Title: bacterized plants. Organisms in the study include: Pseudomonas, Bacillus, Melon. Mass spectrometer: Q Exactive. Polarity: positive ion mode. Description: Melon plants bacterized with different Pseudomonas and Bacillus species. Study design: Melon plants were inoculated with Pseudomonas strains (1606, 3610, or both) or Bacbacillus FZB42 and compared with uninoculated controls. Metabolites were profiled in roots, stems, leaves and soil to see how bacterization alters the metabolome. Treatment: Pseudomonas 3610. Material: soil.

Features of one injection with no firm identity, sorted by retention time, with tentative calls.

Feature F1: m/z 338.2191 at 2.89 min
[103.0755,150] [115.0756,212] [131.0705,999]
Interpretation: Small ions: 131.0705 C6H11O3+, 115.0756 C6H11O2+, 103.0755 C5H11O2+. Ranked ion formulas (unconfirmed): C15H32NO7+ 0.21.

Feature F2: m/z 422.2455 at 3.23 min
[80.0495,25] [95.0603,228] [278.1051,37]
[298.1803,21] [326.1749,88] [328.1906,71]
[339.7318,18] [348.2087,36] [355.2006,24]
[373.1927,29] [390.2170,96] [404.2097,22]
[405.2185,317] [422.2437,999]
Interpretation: Precursor loses NH3 to 405.2185. Ion formula probably C25H32N3O3+. This scan alone may not settle the call.

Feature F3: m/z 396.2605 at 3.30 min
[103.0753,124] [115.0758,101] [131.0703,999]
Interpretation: Assigned ions: 131.0703 C6H11O3+, 115.0758 C6H11O2+, 103.0753 C5H11O2+. Ion formula probably C18H38NO8+.

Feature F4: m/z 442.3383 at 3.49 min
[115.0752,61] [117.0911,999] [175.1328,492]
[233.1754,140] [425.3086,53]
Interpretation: Assigned ions: 175.1328 C9H19O3+, 117.0911 C6H13O2+. [M+NH4]+ of C21H44O8, probably PPG (7), CC(O)COC(C)COC(C)COC(C)COC(C)COC(C)COC(C)CO. Likely class: Organooxygen compounds.
Chance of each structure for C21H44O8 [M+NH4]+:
  0.76 PPG (7), CC(O)COC(C)COC(C)COC(C)COC(C)COC(C)COC(C)CO
  0.04 CC(O)COCC(C)OCC(C)OCC(C)OCC(C)OCC(C)OCC(C)O
  0.20 something else

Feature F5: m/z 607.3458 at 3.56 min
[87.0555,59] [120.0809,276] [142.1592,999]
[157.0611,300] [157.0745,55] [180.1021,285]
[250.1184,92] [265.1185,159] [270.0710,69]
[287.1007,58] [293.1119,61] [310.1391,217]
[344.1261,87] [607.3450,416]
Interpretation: Small ions: 157.0611 C6H9N2O3+, 142.1592 C9H20N+, 120.0809 C8H10N+, 87.0555 C3H7N2O+.

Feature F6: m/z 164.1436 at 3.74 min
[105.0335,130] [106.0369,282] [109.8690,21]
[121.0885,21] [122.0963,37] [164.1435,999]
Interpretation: Precursor loses C3H6 to 122.0963. Ion C11H18N+, likely [M+H]+ of C11H17N; structure open.

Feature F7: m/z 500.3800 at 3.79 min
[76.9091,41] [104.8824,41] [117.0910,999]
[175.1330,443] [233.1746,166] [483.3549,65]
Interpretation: Assigned ions: 233.1746 C12H25O4+, 175.1330 C9H19O3+, 117.0910 C6H13O2+. [M+NH4]+ of C24H50O9, probably PPG (8), CC(O)COC(C)COC(C)COC(C)COC(C)COC(C)COC(C)COC(C)CO. Likely class: Organooxygen compounds.
Chance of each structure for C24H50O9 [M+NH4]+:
  0.75 PPG (8), CC(O)COC(C)COC(C)COC(C)COC(C)COC(C)COC(C)COC(C)CO
  0.05 OCCCOCCCOCCCOCCCOCCCOCCCOCCCOCCCO
  0.04 CC(O)COC(C)COC(C)COC(C)COCC(C)OCC(C)OCC(C)OCC(C)O
  0.16 something else

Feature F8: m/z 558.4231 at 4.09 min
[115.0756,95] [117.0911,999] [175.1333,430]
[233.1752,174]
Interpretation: Fragment formulas: 233.1752 C12H25O4+, 175.1333 C9H19O3+, 117.0911 C6H13O2+, 115.0756 C6H11O2+. Tentatively PPG (9), CC(O)COC(C)COC(C)COC(C)COC(C)COC(C)COC(C)COC(C)COC(C)CO (C27H56O10, [M+NH4]+). Likely class: Organooxygen compounds.
Chance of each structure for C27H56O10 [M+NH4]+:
  0.66 PPG (9), CC(O)COC(C)COC(C)COC(C)COC(C)COC(C)COC(C)COC(C)COC(C)CO
  0.34 something else

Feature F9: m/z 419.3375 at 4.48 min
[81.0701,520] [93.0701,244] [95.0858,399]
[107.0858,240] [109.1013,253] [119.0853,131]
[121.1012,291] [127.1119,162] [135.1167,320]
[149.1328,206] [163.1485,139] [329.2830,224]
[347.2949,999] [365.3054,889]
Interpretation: Precursor loses 3 H2O to 365.3054. Ranked ion formulas (unconfirmed): C23H47O6+ 0.87. The first would be C23H46O6 as [M+H]+. Assuming C23H47O6+: peaks explained: 365.3054 C23H41O3+, 347.2949 C23H39O2+, 81.0701 C6H9+.

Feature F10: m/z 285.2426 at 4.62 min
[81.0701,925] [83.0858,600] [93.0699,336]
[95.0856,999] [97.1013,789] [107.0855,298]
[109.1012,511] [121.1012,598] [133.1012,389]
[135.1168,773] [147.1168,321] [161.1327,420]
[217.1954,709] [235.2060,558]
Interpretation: The ion is C17H33O3+. Likely class: Fatty Acyls.

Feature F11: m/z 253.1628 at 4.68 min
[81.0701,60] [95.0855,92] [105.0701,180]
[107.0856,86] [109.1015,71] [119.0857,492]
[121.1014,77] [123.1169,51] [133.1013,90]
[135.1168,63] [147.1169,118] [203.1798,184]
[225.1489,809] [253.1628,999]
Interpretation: Small ions: 147.1169 C11H15+, 133.1013 C10H13+, 119.0857 C9H11+, 105.0701 C8H9+, 95.0855 C7H11+.

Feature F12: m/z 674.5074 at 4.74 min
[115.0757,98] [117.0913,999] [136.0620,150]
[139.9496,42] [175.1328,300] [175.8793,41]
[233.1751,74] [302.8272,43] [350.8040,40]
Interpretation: Fragments: 175.1328 C9H19O3+, 117.0913 C6H13O2+, 115.0757 C6H11O2+. Tentatively PPG (11), CC(O)COC(C)COC(C)COC(C)COC(C)COC(C)COC(C)COC(C)COC(C)COC(C)COC(C)CO (C33H68O12, [M+NH4]+). Likely class: Organooxygen compounds.
Chance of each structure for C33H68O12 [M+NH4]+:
  0.69 PPG (11), CC(O)COC(C)COC(C)COC(C)COC(C)COC(C)COC(C)COC(C)COC(C)COC(C)COC(C)CO
  0.31 something else

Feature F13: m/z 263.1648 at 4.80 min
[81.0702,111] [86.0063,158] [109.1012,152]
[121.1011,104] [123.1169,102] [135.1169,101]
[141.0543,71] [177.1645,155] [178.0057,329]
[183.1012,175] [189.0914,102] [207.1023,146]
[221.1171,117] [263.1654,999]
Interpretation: Precursor loses C3H6 to 221.1171, C4H8 to 207.1023, C3H2O3 to 177.1645. Main product ions: 183.1012 C10H15O3+, 177.1645 C13H21+, 109.1012 C8H13+. Ion C16H23O3+, likely [M+H]+ of C16H22O3; structure open.

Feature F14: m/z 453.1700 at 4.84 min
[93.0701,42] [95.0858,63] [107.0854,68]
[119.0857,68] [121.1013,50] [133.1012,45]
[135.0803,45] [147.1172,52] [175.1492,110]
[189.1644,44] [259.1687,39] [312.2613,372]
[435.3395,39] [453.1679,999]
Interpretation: Small ions: 147.1172 C11H15+, 121.1013 C9H13+, 119.0857 C9H11+, 107.0854 C8H11+, 95.0858 C7H11+.

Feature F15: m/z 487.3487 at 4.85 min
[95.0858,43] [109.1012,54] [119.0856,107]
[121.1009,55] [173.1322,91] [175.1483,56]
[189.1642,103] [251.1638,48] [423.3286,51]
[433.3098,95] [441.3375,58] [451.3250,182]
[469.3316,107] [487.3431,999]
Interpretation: Small ions: 173.1322 C13H17+, 121.1009 C9H13+, 119.0856 C9H11+, 109.1012 C8H13+, 95.0858 C7H11+.

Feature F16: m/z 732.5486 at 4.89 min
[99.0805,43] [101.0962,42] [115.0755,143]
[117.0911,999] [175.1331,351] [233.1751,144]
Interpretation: Peaks explained: 233.1751 C12H25O4+, 175.1331 C9H19O3+, 117.0911 C6H13O2+, 115.0755 C6H11O2+. [M+NH4]+ of C36H74O13, probably PPG (12), CC(O)COC(C)COC(C)COC(C)COC(C)COC(C)COC(C)COC(C)COC(C)COC(C)COC(C)COC(C)CO. Likely class: Organooxygen compounds.
Chance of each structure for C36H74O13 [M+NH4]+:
  0.89 PPG (12), CC(O)COC(C)COC(C)COC(C)COC(C)COC(C)COC(C)COC(C)COC(C)COC(C)COC(C)COC(C)CO
  0.11 something else

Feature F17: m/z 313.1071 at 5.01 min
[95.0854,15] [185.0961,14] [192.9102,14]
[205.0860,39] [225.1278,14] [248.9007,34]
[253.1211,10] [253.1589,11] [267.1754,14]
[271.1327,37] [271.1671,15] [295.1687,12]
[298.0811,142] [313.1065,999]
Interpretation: Fragments: 205.0860 C12H13O3+, 185.0961 C13H13O+, 95.0854 C7H11+. Ion formula probably C18H17O5+.

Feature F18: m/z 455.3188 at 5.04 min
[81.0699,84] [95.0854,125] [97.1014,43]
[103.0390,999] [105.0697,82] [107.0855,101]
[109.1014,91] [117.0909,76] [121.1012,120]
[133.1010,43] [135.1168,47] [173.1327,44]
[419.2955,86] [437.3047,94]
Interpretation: Small ions: 121.1012 C9H13+, 109.1014 C8H13+, 107.0855 C8H11+, 103.0390 C4H7O3+, 95.0854 C7H11+. Ranked ion formulas (unconfirmed): C26H47O4S+ 0.34.

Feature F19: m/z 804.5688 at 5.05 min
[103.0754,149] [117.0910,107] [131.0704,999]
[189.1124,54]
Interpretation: Fragments: 189.1124 C9H17O4+, 131.0704 C6H11O3+, 117.0910 C6H13O2+, 103.0754 C5H11O2+. Ion C39H82NO15+, likely [M+NH4]+ of C39H78O15; structure open.
Chance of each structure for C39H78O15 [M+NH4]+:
  0.07 CC(O)COC(C)COC(C)COC(C)COC(C)COC(C)COC(C)COC(C)COC(C)COC(C)COC(C)COC(C)COC(C)C(=O)O (in silico)
  0.06 CC(O)COC(C)COC(C)COC(C)COC(C)COC(C)COC(C)COC(C)COC(C)COC(C)COC(C)COC(C)COCCC(=O)O
  0.87 something else

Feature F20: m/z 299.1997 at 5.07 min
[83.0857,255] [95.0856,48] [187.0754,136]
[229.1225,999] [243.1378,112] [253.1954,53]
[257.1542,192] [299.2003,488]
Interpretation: Precursor loses C4H8 to 243.1378. Fragment formulas: 257.1542 C17H21O2+, 253.1954 C19H25+, 243.1378 C16H19O2+, 229.1225 C15H17O2+, 187.0754 C12H11O2+, 83.0857 C6H11+. Ion C20H27O2+, likely [M+H]+ of C20H26O2; structure open.
Chance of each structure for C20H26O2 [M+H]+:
  0.21 CC(C)=CCCc1c(C)ccc2cc(C(C)C)c(O)c(O)c12
  0.18 Cc1ccc2cc(C(C)C)c(O)c3c2c1CCCC(C)(C)O3
  0.07 Cc1c2c(cc3cc(C(C)C)c(O)c(O)c13)C(C)(C)CCC2
  0.05 CC(C)c1cc2c(c3c1OCO3)C1(C)CCCC(C)(C)C1=C2
  0.04 CC(C)c1c(O)ccc2c1C(=O)C=C1C(C)(C)CCCC12C
  0.45 something else

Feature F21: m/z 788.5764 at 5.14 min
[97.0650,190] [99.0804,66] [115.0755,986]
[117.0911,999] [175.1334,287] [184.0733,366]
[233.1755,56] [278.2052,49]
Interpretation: Small ions: 117.0911 C6H13O2+, 115.0755 C6H11O2+, 99.0804 C6H11O+, 97.0650 C6H9O+.

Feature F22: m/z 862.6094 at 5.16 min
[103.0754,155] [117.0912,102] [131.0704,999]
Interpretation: Main product ions: 131.0704 C6H11O3+, 117.0912 C6H13O2+, 103.0754 C5H11O2+. Ion formula probably C42H88NO16+.
Chance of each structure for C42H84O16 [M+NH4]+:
  0.08 CC(O)COC(C)COC(C)COC(C)COC(C)COC(C)COC(C)COC(C)COC(C)COC(C)COC(C)COC(C)COC(C)COC(C)C(=O)O (in silico)
  0.05 CC(O)COC(C)COC(C)COC(C)COC(C)COC(C)COC(C)COC(C)COC(C)COC(C)COC(C)COC(C)COC(C)COCCC(=O)O
  0.87 something else

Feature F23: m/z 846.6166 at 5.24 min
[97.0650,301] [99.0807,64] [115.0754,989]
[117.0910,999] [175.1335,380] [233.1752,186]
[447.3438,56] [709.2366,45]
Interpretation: Fragments: 175.1335 C9H19O3+, 117.0910 C6H13O2+, 115.0754 C6H11O2+, 97.0650 C6H9O+. Ion formula probably C42H88NO15+.
Chance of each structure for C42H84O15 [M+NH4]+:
  0.15 CC(O)COC(C)COC(C)COC(C)COC(C)COC(C)COC(C)COC(C)COC(C)COC(C)COC(C)COC(C)COC(C)COCC1CO1 (in silico)
  0.85 something else

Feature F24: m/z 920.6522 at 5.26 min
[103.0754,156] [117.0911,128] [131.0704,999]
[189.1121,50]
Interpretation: Fragments: 131.0704 C6H11O3+, 103.0754 C5H11O2+. Ion formula probably C45H94NO17+.
Chance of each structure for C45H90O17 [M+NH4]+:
  0.12 CC(O)COC(C)COC(C)COC(C)COC(C)COC(C)COC(C)COC(C)COC(C)COC(C)COC(C)COC(C)COC(C)COC(C)COC(C)C(=O)O (in silico)
  0.05 CC(O)COC(C)COC(C)COC(C)COC(C)COC(C)COC(C)COC(C)COC(C)COC(C)COC(C)COC(C)COC(C)COC(C)COCCC(=O)O
  0.83 something else

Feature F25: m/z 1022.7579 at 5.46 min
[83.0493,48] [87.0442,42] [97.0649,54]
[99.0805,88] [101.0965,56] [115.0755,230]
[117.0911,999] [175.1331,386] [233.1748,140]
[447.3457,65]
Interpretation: Fragment formulas: 175.1331 C9H19O3+, 117.0911 C6H13O2+. Tentatively CC(O)COC(C)COC(C)COC(C)COC(C)COC(C)COC(C)COC(C)COC(C)COC(C)COC(C)COC(C)COC(C)COC(C)COC(C)COC(C)COC(C)CO (C51H104O18, [M+NH4]+).
Chance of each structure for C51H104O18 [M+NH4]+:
  0.61 CC(O)COC(C)COC(C)COC(C)COC(C)COC(C)COC(C)COC(C)COC(C)COC(C)COC(C)COC(C)COC(C)COC(C)COC(C)COC(C)COC(C)CO
  0.39 something else

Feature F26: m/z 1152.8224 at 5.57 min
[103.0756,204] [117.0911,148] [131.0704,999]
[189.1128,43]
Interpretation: Small ions: 131.0704 C6H11O3+, 117.0911 C6H13O2+, 103.0756 C5H11O2+.

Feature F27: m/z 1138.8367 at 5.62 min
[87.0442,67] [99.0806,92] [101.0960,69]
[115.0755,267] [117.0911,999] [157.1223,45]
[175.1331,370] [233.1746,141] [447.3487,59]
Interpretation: Tentatively CC(O)COC(C)COC(C)COC(C)COC(C)COC(C)COC(C)COC(C)COC(C)COC(C)COC(C)COC(C)COC(C)COC(C)COC(C)COC(C)COC(C)COC(C)COC(C)CO (C57H116O20, [M+NH4]+).
Chance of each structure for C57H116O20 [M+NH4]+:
  0.62 CC(O)COC(C)COC(C)COC(C)COC(C)COC(C)COC(C)COC(C)COC(C)COC(C)COC(C)COC(C)COC(C)COC(C)COC(C)COC(C)COC(C)COC(C)COC(C)CO
  0.38 something else

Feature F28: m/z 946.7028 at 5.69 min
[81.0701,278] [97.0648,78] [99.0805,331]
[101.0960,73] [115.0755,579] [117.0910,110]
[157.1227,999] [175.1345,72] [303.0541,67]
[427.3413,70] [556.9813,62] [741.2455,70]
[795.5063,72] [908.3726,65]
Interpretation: Peaks explained: 157.1227 C9H17O2+, 115.0755 C6H11O2+, 99.0805 C6H11O+, 81.0701 C6H9+. Ion formula probably C48H100NO16+.
Chance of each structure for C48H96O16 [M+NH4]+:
  0.10 C=CCOCC(C)OCC(C)OCC(C)OCC(C)OCC(C)OCC(C)OCC(C)OCC(C)OCC(C)OCC(C)OCC(C)OCC(C)OCC(C)OCC(C)OCC(C)O (in silico)
  0.04 C=CCOC(C)COC(C)COC(C)COC(C)COC(C)COC(C)COC(C)COC(C)COC(C)COC(C)COC(C)COC(C)COC(C)COC(C)COC(C)CO (in silico)
  0.86 something else

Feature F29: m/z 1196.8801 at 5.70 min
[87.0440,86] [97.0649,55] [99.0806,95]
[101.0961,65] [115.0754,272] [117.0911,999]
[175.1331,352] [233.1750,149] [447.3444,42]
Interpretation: Fragments: 233.1750 C12H25O4+, 175.1331 C9H19O3+, 117.0911 C6H13O2+, 115.0754 C6H11O2+, 99.0806 C6H11O+, 87.0440 C4H7O2+. Tentatively CC(O)COC(C)COC(C)COC(C)COC(C)COC(C)COC(C)COC(C)COC(C)COC(C)COC(C)COC(C)COC(C)COC(C)COC(C)COC(C)COC(C)COC(C)COC(C)COC(C)CO (C60H122O21, [M+NH4]+).
Chance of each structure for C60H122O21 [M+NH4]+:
  0.66 CC(O)COC(C)COC(C)COC(C)COC(C)COC(C)COC(C)COC(C)COC(C)COC(C)COC(C)COC(C)COC(C)COC(C)COC(C)COC(C)COC(C)COC(C)COC(C)COC(C)CO
  0.34 something else
